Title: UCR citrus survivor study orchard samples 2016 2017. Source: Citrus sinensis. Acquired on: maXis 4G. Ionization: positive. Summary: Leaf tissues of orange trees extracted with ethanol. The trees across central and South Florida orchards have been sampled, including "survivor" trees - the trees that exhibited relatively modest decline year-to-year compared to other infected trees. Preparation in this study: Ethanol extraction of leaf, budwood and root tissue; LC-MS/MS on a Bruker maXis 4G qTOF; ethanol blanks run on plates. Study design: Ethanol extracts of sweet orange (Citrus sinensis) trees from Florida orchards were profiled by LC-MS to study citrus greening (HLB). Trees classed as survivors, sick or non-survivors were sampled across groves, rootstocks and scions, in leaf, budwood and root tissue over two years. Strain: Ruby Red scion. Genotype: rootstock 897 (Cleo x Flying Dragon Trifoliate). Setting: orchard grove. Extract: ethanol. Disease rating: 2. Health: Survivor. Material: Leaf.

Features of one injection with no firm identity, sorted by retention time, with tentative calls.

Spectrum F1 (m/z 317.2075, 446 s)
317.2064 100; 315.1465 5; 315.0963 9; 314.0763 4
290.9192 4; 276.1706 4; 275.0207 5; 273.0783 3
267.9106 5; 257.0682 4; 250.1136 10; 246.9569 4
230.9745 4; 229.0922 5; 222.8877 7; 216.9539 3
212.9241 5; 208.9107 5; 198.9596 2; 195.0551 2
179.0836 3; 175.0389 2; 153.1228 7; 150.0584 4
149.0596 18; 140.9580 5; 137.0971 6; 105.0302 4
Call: Tentative composition C18H30NaO3+. Another ion of the same compound would help confirm this.

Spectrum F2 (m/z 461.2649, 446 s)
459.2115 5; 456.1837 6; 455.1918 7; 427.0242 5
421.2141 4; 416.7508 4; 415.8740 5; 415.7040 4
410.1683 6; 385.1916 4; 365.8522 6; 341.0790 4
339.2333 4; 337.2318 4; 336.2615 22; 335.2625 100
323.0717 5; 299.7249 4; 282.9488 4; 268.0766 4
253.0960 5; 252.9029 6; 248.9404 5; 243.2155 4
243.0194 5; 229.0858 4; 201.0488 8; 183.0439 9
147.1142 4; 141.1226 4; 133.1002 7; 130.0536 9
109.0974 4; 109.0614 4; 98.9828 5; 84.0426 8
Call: Ion formula C23H42O7P+; adduct and structure open. A better scan would help confirm this. Some main peaks are unassigned, so the spectrum may be mixed.

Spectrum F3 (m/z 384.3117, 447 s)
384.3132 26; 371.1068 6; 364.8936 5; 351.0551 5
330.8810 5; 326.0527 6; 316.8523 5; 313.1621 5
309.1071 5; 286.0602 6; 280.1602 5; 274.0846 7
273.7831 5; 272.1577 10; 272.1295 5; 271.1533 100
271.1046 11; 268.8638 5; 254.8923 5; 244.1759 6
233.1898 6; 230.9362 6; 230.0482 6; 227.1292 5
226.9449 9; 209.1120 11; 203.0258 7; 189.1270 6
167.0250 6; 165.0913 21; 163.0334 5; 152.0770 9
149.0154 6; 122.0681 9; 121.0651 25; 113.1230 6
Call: Ion formula C22H42NO4+; adduct and structure open. A better scan would help confirm this. Some main peaks are unassigned, so the spectrum may be mixed.

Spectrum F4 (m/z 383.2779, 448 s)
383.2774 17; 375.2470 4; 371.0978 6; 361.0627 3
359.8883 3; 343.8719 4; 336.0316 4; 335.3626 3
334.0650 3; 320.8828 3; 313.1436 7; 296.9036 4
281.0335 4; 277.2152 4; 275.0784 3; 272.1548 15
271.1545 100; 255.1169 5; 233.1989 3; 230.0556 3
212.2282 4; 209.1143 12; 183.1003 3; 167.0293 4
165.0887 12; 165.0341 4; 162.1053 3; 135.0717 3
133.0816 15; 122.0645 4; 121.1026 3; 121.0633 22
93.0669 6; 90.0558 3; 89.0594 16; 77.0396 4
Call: Ion C22H39O5+, likely [M+H]+ of C22H38O5; structure open.
Assigned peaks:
  m/z 121.0633 C8H9O+
  m/z 271.1545 C14H23O5+
  m/z 277.2152 C18H29O2+
  m/z 383.2774 C22H39O5+ (precursor)

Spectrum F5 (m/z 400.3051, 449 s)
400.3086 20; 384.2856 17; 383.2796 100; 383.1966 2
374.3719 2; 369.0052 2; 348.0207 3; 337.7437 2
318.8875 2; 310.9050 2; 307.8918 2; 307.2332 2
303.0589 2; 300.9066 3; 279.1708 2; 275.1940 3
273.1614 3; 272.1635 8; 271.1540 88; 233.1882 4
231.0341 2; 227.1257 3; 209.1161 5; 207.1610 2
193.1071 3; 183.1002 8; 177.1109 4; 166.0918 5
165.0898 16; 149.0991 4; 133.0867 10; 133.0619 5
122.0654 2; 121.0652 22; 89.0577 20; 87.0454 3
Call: Tentatively Triton X-45(n=4), CC(C)(C)CC(C)(C)c1ccc(OCCOCCOCCOCCO)cc1 (C22H38O5, [M+NH4]+).
Ranked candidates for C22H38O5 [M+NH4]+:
  Triton X-45(n=4), CC(C)(C)CC(C)(C)c1ccc(OCCOCCOCCOCCO)cc1 66%
  CCCCCC(C)(C)c1ccc(OCCOCCOCCOCCO)cc1 3%
  other 31%
Assigned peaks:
  m/z 121.0652 C8H9O+
  m/z 165.0898 C10H13O2+
  m/z 183.1002 C10H15O3+
  m/z 209.1161 C12H17O3+
  m/z 271.1540 C14H23O5+
  m/z 383.2796 C22H39O5+ (loss of NH3)
  m/z 400.3086 C22H42NO5+ (precursor)

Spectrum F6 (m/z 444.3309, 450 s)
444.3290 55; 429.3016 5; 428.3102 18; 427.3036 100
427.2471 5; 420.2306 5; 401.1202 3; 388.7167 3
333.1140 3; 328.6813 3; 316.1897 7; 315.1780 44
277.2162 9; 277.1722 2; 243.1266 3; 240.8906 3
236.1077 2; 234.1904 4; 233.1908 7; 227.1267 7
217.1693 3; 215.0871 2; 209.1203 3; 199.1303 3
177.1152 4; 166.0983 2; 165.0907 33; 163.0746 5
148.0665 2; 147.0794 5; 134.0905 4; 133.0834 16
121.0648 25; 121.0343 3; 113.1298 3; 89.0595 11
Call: [M+NH4]+ of C24H42O6, probably CC(C)(C)CC(C)(C)c1ccc(OCCOCCOCCOCCOCCO)cc1.
Ranked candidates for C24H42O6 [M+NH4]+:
  CC(C)(C)CC(C)(C)c1ccc(OCCOCCOCCOCCOCCO)cc1 73%
  CCCCCC(C)(C)c1ccc(OCCOCCOCCOCCOCCO)cc1 5%
  other 22%
Assigned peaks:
  m/z 121.0648 C8H9O+
  m/z 147.0794 C10H11O+
  m/z 163.0746 C10H11O2+
  m/z 165.0907 C10H13O2+
  m/z 227.1267 C12H19O4+
  m/z 233.1908 C16H25O+ (*CCOc1ccc(C(C)(C)CC(C)(C)C)cc1)
  m/z 315.1780 C16H27O6+ (*c1ccc(OCCOCCOCCOCCOCCO)cc1)
  m/z 427.3036 C24H43O6+ (loss of NH3)
  m/z 444.3290 C24H46NO6+ (precursor)

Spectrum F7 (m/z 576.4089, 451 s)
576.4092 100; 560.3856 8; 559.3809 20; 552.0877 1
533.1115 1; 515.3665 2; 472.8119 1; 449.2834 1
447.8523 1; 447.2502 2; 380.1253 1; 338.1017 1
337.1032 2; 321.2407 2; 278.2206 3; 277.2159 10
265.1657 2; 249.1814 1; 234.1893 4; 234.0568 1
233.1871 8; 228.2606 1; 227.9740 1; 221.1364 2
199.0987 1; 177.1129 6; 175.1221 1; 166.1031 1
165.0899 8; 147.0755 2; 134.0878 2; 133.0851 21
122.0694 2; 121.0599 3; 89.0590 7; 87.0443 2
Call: [M+NH4]+ of C30H54O9, probably Anapoe-X-114, CC(C)(C)CC(C)(C)c1ccc(OCCOCCOCCOCCOCCOCCOCCOCCO)cc1. Class: Benzene and substituted derivatives.
Ranked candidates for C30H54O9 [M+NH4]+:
  Anapoe-X-114, CC(C)(C)CC(C)(C)c1ccc(OCCOCCOCCOCCOCCOCCOCCOCCO)cc1 72%
  CCCCCCCCc1ccc(OCCOCCOCCOCCOCCOCCOCCOCCO)cc1 4%
  other 24%
Assigned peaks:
  m/z 87.0443 C4H7O2+
  m/z 89.0590 C4H9O2+ (*CCOCCO)
  m/z 133.0851 C6H13O3+ (*CCOCCOCCO)
  m/z 165.0899 C10H13O2+
  m/z 177.1129 C8H17O4+ (*CCOCCOCCOCCO)
  m/z 221.1364 C10H21O5+ (*CCOCCOCCOCCOCCO)
  m/z 265.1657 C12H25O6+ (*CCOCCOCCOCCOCCOCCO)
  m/z 277.2159 C18H29O2+ (*CCOCCOc1ccc(C(C)(C)CC(C)(C)C)cc1)
  m/z 559.3809 C30H55O9+ (loss of NH3)
  m/z 576.4092 C30H58NO9+ (precursor)

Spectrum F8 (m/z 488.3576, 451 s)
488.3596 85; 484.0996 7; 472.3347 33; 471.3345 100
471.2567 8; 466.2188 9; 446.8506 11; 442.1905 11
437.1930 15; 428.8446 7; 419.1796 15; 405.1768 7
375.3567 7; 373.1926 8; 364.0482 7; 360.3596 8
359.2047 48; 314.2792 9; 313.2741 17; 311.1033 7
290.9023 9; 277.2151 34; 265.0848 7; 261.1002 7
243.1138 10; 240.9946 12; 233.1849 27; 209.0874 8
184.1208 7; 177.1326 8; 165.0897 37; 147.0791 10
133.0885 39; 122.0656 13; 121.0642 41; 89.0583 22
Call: Tentative composition C26H50NO7+. This spectrum alone may not be enough to confirm it.
Assigned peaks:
  m/z 121.0642 C8H9O+
  m/z 147.0791 C10H11O+
  m/z 165.0897 C10H13O2+
  m/z 313.2741 C19H37O3+
  m/z 359.2047 C18H31O7+
  m/z 471.3345 C26H47O7+ (loss of NH3)
  m/z 488.3596 C26H50NO7+ (precursor)

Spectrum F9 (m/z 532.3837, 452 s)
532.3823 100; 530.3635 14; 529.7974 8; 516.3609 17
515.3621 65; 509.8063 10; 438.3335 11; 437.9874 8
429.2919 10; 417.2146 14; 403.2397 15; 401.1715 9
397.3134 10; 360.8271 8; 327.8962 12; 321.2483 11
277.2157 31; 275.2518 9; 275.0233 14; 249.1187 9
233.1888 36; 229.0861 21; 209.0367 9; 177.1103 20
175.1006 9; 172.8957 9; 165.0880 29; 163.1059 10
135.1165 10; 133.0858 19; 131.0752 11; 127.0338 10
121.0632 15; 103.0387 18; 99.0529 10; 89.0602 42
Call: Tentative composition C28H54NO8+.

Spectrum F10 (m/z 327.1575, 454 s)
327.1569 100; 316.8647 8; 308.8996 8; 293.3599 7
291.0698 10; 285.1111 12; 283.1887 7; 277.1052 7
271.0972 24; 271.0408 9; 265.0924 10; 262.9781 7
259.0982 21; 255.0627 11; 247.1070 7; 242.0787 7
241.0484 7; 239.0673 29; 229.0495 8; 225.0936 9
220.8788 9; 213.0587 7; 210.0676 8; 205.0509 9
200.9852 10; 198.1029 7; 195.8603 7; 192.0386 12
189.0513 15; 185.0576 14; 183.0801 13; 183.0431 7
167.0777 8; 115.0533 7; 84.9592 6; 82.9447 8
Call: Ion formula C20H23O4+; adduct and structure open. A better scan would help confirm this.

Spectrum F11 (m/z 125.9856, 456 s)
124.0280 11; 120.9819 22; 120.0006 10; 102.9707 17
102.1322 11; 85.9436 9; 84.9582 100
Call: Reads as calcium adduct ion (CaC3H4NO2+).

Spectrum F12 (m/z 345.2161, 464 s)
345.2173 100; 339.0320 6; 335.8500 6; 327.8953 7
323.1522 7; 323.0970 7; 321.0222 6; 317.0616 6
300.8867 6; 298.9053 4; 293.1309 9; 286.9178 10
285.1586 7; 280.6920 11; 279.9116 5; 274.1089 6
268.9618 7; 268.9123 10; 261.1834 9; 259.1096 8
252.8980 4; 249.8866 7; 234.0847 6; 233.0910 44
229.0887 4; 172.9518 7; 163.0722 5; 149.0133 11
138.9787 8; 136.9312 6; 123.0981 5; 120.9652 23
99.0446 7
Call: Ion formula C16H35NaO4P+; adduct and structure open. A better scan would help confirm this.

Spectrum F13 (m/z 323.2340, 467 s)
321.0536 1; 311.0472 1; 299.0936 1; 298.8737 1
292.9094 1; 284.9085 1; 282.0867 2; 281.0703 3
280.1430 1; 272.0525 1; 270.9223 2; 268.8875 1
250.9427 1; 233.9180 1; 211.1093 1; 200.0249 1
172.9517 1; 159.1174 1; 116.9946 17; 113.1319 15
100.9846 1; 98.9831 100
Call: Ion C16H36O4P+, likely [M+H]+ of C16H35O4P; structure open. A better scan would help confirm this.
Ranked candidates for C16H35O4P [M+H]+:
  Bis(2-ethylhexyl) phosphate, CCCCC(CC)COP(=O)(O)OCC(CC)CCCC 29%
  other 71%
Assigned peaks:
  m/z 98.9831 H4O4P+
  m/z 113.1319 C8H17+

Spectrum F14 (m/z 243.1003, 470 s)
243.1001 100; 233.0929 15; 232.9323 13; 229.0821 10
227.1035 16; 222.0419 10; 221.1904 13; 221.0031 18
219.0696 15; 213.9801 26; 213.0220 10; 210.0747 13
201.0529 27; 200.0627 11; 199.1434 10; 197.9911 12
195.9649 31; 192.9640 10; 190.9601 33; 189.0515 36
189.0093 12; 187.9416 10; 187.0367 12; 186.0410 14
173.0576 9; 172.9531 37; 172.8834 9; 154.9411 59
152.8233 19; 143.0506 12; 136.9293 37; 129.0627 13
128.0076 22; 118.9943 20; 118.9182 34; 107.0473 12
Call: Ion formula C15H15O3+; adduct and structure open. A better scan would help confirm this. Some main peaks are unassigned, so the spectrum may be mixed.

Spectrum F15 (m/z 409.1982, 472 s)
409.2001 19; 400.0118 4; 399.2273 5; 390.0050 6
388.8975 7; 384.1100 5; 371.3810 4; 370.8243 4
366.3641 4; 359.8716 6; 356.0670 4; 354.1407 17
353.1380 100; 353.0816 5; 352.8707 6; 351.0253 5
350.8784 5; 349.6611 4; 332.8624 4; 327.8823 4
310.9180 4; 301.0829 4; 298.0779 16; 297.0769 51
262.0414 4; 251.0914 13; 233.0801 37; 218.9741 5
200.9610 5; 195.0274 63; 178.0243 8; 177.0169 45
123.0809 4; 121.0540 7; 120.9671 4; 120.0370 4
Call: Tentatively 6,8-Diprenylnaringenin, CC(C)=CCc1c(O)c(CC=C(C)C)c2c(c1O)C(=O)CC(c1ccc(O)cc1)O2 (C25H28O5, [M+H]+).
Ranked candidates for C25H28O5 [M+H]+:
  6,8-Diprenylnaringenin, CC(C)=CCc1c(O)c(CC=C(C)C)c2c(c1O)C(=O)CC(c1ccc(O)cc1)O2 69%
  CC(C)=CCc1c(O)c(CC=C(C)C)c2c(c1O)C(=O)C(c1ccc(O)cc1)CO2 6%
  other 25%
Assigned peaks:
  m/z 123.0809 C8H11O+
  m/z 177.0169 C9H5O4+
  m/z 195.0274 C9H7O5+
  m/z 233.0801 C13H13O4+
  m/z 251.0914 C13H15O5+
  m/z 297.0769 C17H13O5+
  m/z 353.1380 C21H21O5+ (loss of C4H8)
  m/z 409.2001 C25H29O5+ (precursor)

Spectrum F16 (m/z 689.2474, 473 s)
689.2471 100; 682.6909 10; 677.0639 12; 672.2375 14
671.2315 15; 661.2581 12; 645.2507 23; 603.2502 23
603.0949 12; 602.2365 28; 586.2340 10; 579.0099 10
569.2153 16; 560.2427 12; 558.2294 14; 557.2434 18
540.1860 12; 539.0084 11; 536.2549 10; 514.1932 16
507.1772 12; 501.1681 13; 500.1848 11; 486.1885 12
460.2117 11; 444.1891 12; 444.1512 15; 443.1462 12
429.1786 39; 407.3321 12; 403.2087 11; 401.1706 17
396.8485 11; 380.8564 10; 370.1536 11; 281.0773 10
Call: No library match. Formula candidates: C38H38N2NaO9+, score 0.28. Losses from the precursor: C3H2O3 to 603.2502.
